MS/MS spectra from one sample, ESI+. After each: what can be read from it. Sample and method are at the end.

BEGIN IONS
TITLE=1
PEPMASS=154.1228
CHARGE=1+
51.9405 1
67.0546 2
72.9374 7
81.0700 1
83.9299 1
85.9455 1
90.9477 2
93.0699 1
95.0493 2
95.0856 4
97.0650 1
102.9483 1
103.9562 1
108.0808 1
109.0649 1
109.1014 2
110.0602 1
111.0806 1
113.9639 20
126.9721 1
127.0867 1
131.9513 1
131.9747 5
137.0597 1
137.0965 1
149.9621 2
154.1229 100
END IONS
Reads as inorganic or metal-containing ion. (p = 0.80). Observed at 2.8 min.

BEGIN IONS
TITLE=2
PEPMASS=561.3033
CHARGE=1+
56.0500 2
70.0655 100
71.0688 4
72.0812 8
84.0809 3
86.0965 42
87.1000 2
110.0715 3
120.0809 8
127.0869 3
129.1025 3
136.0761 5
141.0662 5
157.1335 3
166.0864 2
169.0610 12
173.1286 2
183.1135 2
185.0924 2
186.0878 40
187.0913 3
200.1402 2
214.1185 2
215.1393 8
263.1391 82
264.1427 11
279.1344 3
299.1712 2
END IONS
Fragments with one fitting formula: 169.0610 C7H9N2O3+, 120.0809 C8H10N+, 86.0965 C5H12N+, 72.0812 C4H10N+, 70.0655 C4H8N+. Formula candidates: C27H41N6O7+, score 0.23. Observed at 2.9 min.

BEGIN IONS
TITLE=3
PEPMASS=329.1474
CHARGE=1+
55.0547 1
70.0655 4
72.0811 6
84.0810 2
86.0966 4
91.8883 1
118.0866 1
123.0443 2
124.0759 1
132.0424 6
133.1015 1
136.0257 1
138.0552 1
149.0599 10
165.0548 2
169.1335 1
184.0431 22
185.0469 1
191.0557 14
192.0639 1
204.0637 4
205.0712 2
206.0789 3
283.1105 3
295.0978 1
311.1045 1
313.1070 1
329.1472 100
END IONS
Likely formula C16H22N2O4 ([M+Na]+, ion C16H22N2NaO4+). A better scan would help confirm this. (p = 0.83). Observed at 2.9 min.
Structure candidates for C16H22N2O4 [M+Na]+, most likely first: inproquone, CCCOC1=C(N2CC2)C(=O)C(OCCC)=C(N2CC2)C1=O 33% | Diatretol, COC1(CC(C)C)NC(=O)C(O)(Cc2ccccc2)NC1=O 8% | other 59%
Annotated peaks: 70.0655 C4H8N+ | 72.0811 C4H10N+ | 84.0810 C5H10N+ | 86.0966 C5H12N+ | 118.0866 C5H12NO2+ | 123.0443 C7H7O2+ | 124.0759 C7H10NO+ | 132.0424 C6H7NNaO+ (loss of C10H15NO3) | 133.1015 C10H13+ (loss of C6H9N2NaO4) | 138.0552 C7H8NO2+ (loss of C9H14NNaO2) | 149.0599 C9H9O2+ (loss of C7H13N2NaO2) | 165.0548 C9H9O3+ (loss of C7H13N2NaO) | 169.1335 C9H17N2O+ (loss of C7H5NaO3) | 191.0557 C8H10NNaO3+• | 192.0639 C8H11NNaO3+ (loss of C8H11NO) | 204.0637 C9H11NNaO3+ (loss of C7H11NO) | 205.0712 C9H12NNaO3+• | 206.0789 C9H13NNaO3+ (loss of C7H9NO) | 329.1472 precursor

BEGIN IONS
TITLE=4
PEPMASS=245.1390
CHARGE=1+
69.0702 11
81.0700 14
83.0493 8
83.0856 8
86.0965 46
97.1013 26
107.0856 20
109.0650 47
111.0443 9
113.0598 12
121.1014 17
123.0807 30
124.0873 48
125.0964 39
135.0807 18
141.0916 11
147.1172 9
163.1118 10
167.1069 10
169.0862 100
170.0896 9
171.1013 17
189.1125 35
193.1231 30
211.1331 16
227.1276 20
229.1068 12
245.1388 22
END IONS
Neutral losses: H2O to 227.1276. Fragments with one fitting formula: 141.0916 C8H13O2+, 125.0964 C8H13O+, 124.0873 C6H10N3+, 123.0807 C8H11O+, 121.1014 C9H13+, 113.0598 C6H9O2+, 111.0443 C6H7O2+, 109.0650 C7H9O+, 107.0856 C8H11+, 97.1013 C7H13+, 86.0965 C5H12N+, 83.0856 C6H11+, 83.0493 C5H7O+, 81.0700 C6H9+, 69.0702 C5H9+. Observed at 2.9 min.

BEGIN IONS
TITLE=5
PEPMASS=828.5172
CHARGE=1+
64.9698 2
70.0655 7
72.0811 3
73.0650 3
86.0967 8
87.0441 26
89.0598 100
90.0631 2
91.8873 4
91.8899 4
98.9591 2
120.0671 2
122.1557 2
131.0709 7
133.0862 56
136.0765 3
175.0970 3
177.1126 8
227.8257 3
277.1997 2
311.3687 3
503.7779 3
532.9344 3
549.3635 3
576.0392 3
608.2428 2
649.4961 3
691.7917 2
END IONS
[M+NH4]+ of C36H74O19; best candidate, uncertain: OCCOCCOCCOCCOCCOCCOCCOCCOCCOCCOCCOCCOCCOCCOCCOCCOCCOCCO. Class: Organooxygen compounds. (p = 0.68). Observed at 3.0 min.
Structure candidates for C36H74O19 [M+NH4]+, most likely first: OCCOCCOCCOCCOCCOCCOCCOCCOCCOCCOCCOCCOCCOCCOCCOCCOCCOCCO 68% | other 32%
Annotated peaks: 87.0441 C4H7O2+ | 89.0598 C4H9O2+ | 131.0709 C6H11O3+ | 133.0862 C6H13O3+ | 177.1126 C8H17O4+

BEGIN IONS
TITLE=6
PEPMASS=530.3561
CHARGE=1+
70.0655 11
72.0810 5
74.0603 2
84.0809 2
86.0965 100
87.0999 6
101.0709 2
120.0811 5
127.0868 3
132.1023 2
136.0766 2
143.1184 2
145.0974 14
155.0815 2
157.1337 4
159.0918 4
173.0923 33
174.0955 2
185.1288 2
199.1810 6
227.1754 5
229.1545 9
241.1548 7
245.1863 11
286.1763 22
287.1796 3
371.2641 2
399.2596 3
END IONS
Fragments with one fitting formula: 173.0923 C7H13N2O3+, 145.0974 C6H13N2O2+, 86.0965 C5H12N+, 72.0810 C4H10N+, 70.0655 C4H8N+. Observed at 3.0 min.

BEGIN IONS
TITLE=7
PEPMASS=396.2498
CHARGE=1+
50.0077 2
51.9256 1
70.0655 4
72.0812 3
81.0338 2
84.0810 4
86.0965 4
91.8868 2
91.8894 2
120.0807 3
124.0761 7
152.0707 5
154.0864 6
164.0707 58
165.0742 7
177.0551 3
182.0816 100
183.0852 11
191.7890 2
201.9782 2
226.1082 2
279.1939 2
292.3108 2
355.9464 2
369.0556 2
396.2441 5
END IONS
Formula candidates: C20H34N3O5+, score 0.54. If right, neutral C20H33N3O5, [M+H]+. If C20H34N3O5+: fragment formulas: 182.0816 C9H12NO3+, 164.0707 C9H10NO2+, 154.0864 C8H12NO2+, 152.0707 C8H10NO2+, 124.0761 C7H10NO+, 86.0965 C5H12N+, 70.0655 C4H8N+. Observed at 3.2 min.

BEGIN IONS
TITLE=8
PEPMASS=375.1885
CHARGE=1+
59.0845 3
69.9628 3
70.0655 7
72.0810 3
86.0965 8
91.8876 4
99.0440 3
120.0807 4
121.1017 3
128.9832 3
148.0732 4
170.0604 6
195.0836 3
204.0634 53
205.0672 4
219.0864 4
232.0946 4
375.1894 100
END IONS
Ion formula probably C18H28N2NaO5+. (p = 0.52). Observed at 3.3 min.
Annotated peaks: 70.0655 C4H8N+ | 72.0810 C4H10N+ | 86.0965 C5H12N+ | 99.0440 C5H7O2+ | 120.0807 C8H10N+ | 121.1017 C9H13+ | 148.0732 C7H11NNaO+ | 170.0604 C11H8NO+ | 204.0634 C9H11NNaO3+ (loss of C9H17NO2) | 232.0946 C11H15NNaO3+ (loss of C7H13NO2) | 375.1894 precursor

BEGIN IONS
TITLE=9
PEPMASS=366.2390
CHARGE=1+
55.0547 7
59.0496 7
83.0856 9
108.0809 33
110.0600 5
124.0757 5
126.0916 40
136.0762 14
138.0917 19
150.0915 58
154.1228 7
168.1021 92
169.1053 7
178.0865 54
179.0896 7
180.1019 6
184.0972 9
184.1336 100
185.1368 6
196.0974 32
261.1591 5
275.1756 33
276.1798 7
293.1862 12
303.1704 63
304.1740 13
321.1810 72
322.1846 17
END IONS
Neutral losses: C2H7N to 321.1810, C3H9NO2 to 275.1756. Formula candidates: C19H32N3O4+, score 0.71. If right, neutral C19H31N3O4, [M+H]+. If C19H32N3O4+: fragment formulas: 321.1810 C17H25N2O4+, 303.1704 C17H23N2O3+, 293.1862 C16H25N2O3+, 275.1756 C16H23N2O2+, 196.0974 C10H14NO3+, 184.1336 C10H18NO2+, 184.0972 C9H14NO3+, 180.1019 C10H14NO2+, 178.0865 C10H12NO2+, 168.1021 C9H14NO2+, 154.1228 C9H16NO+, 150.0915 C9H12NO+, 138.0917 C8H12NO+, 136.0762 C8H10NO+, 126.0916 C7H12NO+, 124.0757 C7H10NO+, 110.0600 C6H8NO+, 108.0809 C7H10N+, 83.0856 C6H11+, 59.0496 C3H7O+, 55.0547 C4H7+. Observed at 3.3 min.

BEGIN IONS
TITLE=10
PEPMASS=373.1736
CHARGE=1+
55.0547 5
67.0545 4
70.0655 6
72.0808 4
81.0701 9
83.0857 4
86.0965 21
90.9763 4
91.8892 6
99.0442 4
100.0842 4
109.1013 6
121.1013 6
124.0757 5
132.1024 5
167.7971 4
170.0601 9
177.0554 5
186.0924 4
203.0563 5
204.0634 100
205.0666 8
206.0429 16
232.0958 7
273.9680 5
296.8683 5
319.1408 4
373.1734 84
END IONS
Fragments with one fitting formula: 121.1013 C9H13+, 109.1013 C8H13+, 86.0965 C5H12N+, 81.0701 C6H9+, 70.0655 C4H8N+, 55.0547 C4H7+. Observed at 3.3 min.

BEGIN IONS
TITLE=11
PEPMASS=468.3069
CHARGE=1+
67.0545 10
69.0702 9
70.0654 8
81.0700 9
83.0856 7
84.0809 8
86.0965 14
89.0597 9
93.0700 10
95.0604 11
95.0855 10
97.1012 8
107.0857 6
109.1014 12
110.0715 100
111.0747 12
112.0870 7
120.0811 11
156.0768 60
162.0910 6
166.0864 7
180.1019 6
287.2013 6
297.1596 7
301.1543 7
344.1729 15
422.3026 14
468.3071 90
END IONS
Ion formula probably C24H42N3O6+. (p = 0.84). Observed at 3.3 min.
Structure candidates for C24H41N3O6 [M+H]+, most likely first: CCCCCCCCC1OOC(CCCCCCCC(=O)NC(Cc2cnc[nH]2)C(=O)O)O1 (in silico) 11% | other 89%
Annotated peaks: 67.0545 C5H7+ | 69.0702 C5H9+ | 70.0654 C4H8N+ | 81.0700 C6H9+ | 83.0856 C6H11+ | 84.0809 C5H10N+ | 86.0965 C5H12N+ | 93.0700 C7H9+ | 95.0604 C5H7N2+ | 95.0855 C7H11+ | 97.1012 C7H13+ | 107.0857 C8H11+ | 109.1014 C8H13+ | 110.0715 C5H8N3+ | 112.0870 C5H10N3+ | 120.0811 C8H10N+ | 156.0768 C6H10N3O2+ | 162.0910 C10H12NO+ | 166.0864 C9H12NO2+ | 180.1019 C10H14NO2+ | 287.2013 C19H27O2+ (loss of C5H15N3O4) | 422.3026 C23H40N3O4+ (loss of CH2O2) | 468.3071 precursor

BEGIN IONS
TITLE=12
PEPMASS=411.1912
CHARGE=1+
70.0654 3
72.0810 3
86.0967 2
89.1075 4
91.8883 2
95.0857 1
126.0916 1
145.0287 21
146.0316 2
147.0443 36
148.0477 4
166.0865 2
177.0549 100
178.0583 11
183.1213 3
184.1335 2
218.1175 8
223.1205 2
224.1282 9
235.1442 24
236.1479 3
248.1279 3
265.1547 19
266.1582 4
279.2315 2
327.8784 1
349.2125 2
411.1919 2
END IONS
Likely COc1cc(C=CC(=O)NCCCCNC(=O)C=Cc2ccc(O)cc2)ccc1O (C23H26N2O5, [M+H]+). Class: Cinnamic acids and derivatives. (p = 0.71). Observed at 3.4 min.
Structure candidates for C23H26N2O5 [M+H]+, most likely first: COc1cc(C=CC(=O)NCCCCNC(=O)C=Cc2ccc(O)cc2)ccc1O 71% | Coumaroyl feruloylputrescine, COc1cc(C=CC(=O)N(CCCCN)C(=O)C=Cc2ccc(O)cc2)ccc1O 4% | other 25%
Annotated peaks: 145.0287 C9H5O2+ | 147.0443 C9H7O2+ coumaroyl acylium | 177.0549 C10H9O3+ feruloyl acylium | 218.1175 C13H16NO2+ from *CCCCNC(=O)C=Cc1ccc(O)cc1 | 224.1282 C12H18NO3+ (loss of C11H9NO2) | 235.1442 C13H19N2O2+ from *NCCCCNC(=O)C=Cc1ccc(O)cc1 | 265.1547 C14H21N2O3+ (loss of C9H6O2) | 411.1919 precursor

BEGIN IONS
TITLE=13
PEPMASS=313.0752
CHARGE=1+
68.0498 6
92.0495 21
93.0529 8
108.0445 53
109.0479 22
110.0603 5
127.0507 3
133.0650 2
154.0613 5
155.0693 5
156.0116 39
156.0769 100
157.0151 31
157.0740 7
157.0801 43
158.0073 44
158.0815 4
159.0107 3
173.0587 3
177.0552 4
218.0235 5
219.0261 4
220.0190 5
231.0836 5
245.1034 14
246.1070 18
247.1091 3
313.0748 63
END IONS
Fragments with one fitting formula: 156.0769 C6H10N3O2+, 154.0613 C6H8N3O2+, 108.0445 C6H6NO+, 92.0495 C6H6N+, 68.0498 C4H6N+. Formula candidates: C9H14N4NaO7+, score 0.47. Observed at 3.4 min.

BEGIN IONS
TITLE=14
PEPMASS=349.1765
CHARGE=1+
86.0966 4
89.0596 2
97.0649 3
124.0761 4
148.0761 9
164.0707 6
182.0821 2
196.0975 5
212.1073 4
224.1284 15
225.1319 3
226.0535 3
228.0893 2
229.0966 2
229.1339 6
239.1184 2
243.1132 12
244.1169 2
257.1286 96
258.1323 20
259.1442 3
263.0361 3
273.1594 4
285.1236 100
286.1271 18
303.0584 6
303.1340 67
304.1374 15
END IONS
Likely formula C18H24N2O5 ([M+H]+, ion C18H25N2O5+). (p = 0.70). Observed at 3.5 min.
Annotated peaks: 124.0761 C7H10NO+ | 148.0761 C9H10NO+ | 164.0707 C9H10NO2+ (loss of C9H15NO3) | 196.0975 C10H14NO3+ (loss of C8H11NO2) | 224.1284 C12H18NO3+ (loss of C6H7NO2) | 229.1339 C14H17N2O+ (loss of C4H8O4) | 243.1132 C14H15N2O2+ (loss of C4H10O3) | 257.1286 C15H17N2O2+ (loss of C3H8O3) | 285.1236 C16H17N2O3+ (loss of C2H8O2) | 303.1340 C16H19N2O4+ (loss of C2H6O)

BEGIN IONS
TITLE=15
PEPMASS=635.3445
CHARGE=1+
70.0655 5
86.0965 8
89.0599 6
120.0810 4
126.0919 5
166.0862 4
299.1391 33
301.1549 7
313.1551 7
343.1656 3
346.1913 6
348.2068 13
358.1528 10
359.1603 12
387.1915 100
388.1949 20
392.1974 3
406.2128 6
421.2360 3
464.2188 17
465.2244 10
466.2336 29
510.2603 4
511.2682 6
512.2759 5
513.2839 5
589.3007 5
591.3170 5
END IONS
Fragments with one fitting formula: 126.0919 C7H12NO+, 89.0599 C4H9O2+, 86.0965 C5H12N+, 70.0655 C4H8N+. Observed at 3.5 min.

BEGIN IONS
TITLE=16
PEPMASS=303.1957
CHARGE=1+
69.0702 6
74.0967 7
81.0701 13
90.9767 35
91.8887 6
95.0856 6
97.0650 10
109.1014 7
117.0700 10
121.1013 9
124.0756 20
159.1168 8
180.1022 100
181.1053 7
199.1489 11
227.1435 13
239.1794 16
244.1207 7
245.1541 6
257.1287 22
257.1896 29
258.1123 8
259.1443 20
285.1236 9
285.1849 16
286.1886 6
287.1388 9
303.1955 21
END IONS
Ion formula probably C19H27O3+. A better scan would help confirm this. Some main peaks are unassigned, so the spectrum may be mixed. Observed at 3.6 min.

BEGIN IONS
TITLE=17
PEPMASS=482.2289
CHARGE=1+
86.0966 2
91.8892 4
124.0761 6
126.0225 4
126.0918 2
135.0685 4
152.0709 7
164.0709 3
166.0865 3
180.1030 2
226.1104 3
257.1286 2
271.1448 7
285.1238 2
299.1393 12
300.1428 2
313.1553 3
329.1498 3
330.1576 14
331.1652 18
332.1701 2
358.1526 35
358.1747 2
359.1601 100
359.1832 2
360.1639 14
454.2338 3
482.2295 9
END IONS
Likely formula C26H31N3O6 ([M+H]+, ion C26H32N3O6+). Class: Tetrapyrroles and derivatives. (p = 0.77). Observed at 3.6 min.
Annotated peaks: 124.0761 C7H10NO+ | 152.0709 C8H10NO2+ | 271.1448 C16H19N2O2+ | 299.1393 C17H19N2O3+ (loss of C9H13NO3) | 330.1576 C18H22N2O4+• | 331.1652 C18H23N2O4+ (loss of C8H9NO2) | 358.1526 C19H22N2O5+• | 359.1601 C19H23N2O5+ (loss of C7H9NO) | 482.2295 precursor

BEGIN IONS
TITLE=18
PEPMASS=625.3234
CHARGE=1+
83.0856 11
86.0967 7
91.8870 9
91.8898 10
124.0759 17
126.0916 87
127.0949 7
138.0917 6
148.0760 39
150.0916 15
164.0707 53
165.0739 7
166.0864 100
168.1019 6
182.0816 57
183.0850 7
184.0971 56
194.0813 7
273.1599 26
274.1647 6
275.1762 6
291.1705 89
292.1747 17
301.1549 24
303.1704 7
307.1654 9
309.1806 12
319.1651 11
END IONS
Ion formula probably C33H45N4O8+. (p = 0.74). Observed at 3.6 min.
Annotated peaks: 83.0856 C6H11+ | 86.0967 C5H12N+ | 124.0759 C7H10NO+ | 126.0916 C7H12NO+ | 138.0917 C8H12NO+ | 148.0760 C9H10NO+ | 150.0916 C9H12NO+ | 164.0707 C9H10NO2+ | 166.0864 C9H12NO2+ | 168.1019 C9H14NO2+ | 182.0816 C9H12NO3+ | 184.0971 C9H14NO3+ | 194.0813 C10H12NO3+ | 273.1599 C16H21N2O2+ | 275.1762 C16H23N2O2+ | 291.1705 C16H23N2O3+ | 301.1549 C17H21N2O3+ | 303.1704 C17H23N2O3+ | 307.1654 C16H23N2O4+ | 309.1806 C16H25N2O4+ | 319.1651 C17H23N2O4+

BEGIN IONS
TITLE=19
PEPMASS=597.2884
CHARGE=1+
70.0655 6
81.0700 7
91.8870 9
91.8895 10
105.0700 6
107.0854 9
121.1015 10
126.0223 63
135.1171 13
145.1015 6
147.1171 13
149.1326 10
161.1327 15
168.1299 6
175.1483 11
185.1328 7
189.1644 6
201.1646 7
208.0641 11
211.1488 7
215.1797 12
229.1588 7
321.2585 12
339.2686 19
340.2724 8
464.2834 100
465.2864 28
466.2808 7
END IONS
Ion formula C26H49N2O9S2+; adduct and structure open. Class: Steroids and steroid derivatives. (p = 0.99). Observed at 3.6 min.
Annotated peaks: 70.0655 C4H8N+ | 81.0700 C6H9+ | 105.0700 C8H9+ | 107.0854 C8H11+ | 121.1015 C9H13+ | 126.0223 C2H8NO3S+ | 135.1171 C10H15+ | 145.1015 C11H13+ | 147.1171 C11H15+ | 149.1326 C11H17+ | 161.1327 C12H17+ | 175.1483 C13H19+ | 185.1328 C14H17+ | 189.1644 C14H21+ | 201.1646 C15H21+ | 208.0641 C7H14NO4S+ | 211.1488 C16H19+ | 215.1797 C16H23+ | 229.1588 C16H21O+ | 339.2686 C24H35O+ | 466.2808 C25H40NO7+ (loss of CH9NO2S2)

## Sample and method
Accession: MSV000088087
